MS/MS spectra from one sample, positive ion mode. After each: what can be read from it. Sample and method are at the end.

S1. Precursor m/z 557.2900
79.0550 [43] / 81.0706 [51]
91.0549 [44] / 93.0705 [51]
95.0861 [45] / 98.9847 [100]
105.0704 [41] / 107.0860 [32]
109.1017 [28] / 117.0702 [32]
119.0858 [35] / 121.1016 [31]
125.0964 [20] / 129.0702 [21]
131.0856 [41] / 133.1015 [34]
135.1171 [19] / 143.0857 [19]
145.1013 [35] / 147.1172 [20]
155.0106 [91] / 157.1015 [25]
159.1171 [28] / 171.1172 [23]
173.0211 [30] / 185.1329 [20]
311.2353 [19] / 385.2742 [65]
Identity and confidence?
By mass alone: 171.1172 C13H15+, 159.1171 C12H15+, 157.1015 C12H13+, 147.1172 C11H15+, 145.1013 C11H13+, 143.0857 C11H11+, 135.1171 C10H15+, 133.1015 C10H13+, 131.0856 C10H11+, 129.0702 C10H9+, 125.0964 C8H13O+, 121.1016 C9H13+, 119.0858 C9H11+, 117.0702 C9H9+, 109.1017 C8H13+, 107.0860 C8H11+, 105.0704 C8H9+, 95.0861 C7H11+, 93.0705 C7H9+, 91.0549 C7H7+, 81.0706 C6H9+, 79.0550 C6H7+. Commonly read as 91.0549 (benzyl or tropylium), though other structures fit. Observed at 557 s.

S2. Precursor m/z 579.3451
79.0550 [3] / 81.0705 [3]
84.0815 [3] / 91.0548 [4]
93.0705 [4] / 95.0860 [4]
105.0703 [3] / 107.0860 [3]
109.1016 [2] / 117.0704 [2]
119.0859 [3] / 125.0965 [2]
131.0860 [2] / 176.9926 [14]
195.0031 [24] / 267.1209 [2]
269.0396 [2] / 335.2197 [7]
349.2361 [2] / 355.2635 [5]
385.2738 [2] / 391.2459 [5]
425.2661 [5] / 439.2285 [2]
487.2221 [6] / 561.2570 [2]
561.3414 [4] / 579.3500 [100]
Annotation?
By mass alone: 131.0860 C10H11+, 125.0965 C8H13O+, 119.0859 C9H11+, 117.0704 C9H9+, 109.1016 C8H13+, 107.0860 C8H11+, 105.0703 C8H9+, 95.0860 C7H11+, 93.0705 C7H9+, 91.0548 C7H7+, 84.0815 C5H10N+, 81.0705 C6H9+, 79.0550 C6H7+. Commonly read as 91.0548 (benzyl or tropylium), though other structures fit. Observed at 555 s.

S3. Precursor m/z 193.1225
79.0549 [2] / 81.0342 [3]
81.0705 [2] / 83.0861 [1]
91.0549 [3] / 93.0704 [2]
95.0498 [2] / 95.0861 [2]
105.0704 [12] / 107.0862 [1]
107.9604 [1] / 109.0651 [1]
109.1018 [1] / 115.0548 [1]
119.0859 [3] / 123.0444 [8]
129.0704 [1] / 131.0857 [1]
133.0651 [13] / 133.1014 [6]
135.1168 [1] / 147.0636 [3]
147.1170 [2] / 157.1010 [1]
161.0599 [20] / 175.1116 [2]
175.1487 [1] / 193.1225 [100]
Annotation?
Ion formula C12H17O2+; adduct and structure open. Estimated probability 0.99. Observed at 552 s.
Annotated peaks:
m/z 79.0549 C6H7+
m/z 81.0342 C5H5O+
m/z 81.0705 C6H9+
m/z 83.0861 C6H11+
m/z 91.0549 C7H7+
m/z 93.0704 C7H9+
m/z 95.0498 C6H7O+ (C6H10O lost)
m/z 95.0861 C7H11+ (C5H6O2 lost)
m/z 105.0704 C8H9+ (C4H8O2 lost)
m/z 107.0862 C8H11+ (C4H6O2 lost)
m/z 109.0651 C7H9O+ (C5H8O lost)
m/z 115.0548 C9H7+ (C3H10O2 lost)
m/z 119.0859 C9H11+ (C3H6O2 lost)
m/z 123.0444 C7H7O2+ (C5H10 lost)
m/z 131.0857 C10H11+ (C2H6O2 lost)
m/z 133.0651 C9H9O+ (C3H8O lost)
m/z 133.1014 C10H13+ (C2H4O2 lost)
m/z 135.1168 C10H15+ (C2H2O2 lost)
m/z 147.1170 C11H15+ (CH2O2 lost)
m/z 157.1010 C12H13+ (2 H2O lost)
m/z 175.1116 C12H15O+ (H2O lost)
m/z 193.1225 precursor

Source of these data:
Species: Mus musculus
Mass spectrometer: Q Exactive
Study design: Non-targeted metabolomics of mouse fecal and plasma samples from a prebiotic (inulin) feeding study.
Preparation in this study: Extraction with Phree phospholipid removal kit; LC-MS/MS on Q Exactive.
Sample metadata: extract: Phree phospholipid removal kit; treatment: inulin prebiotic
Study: Plasma and Fecal Samples
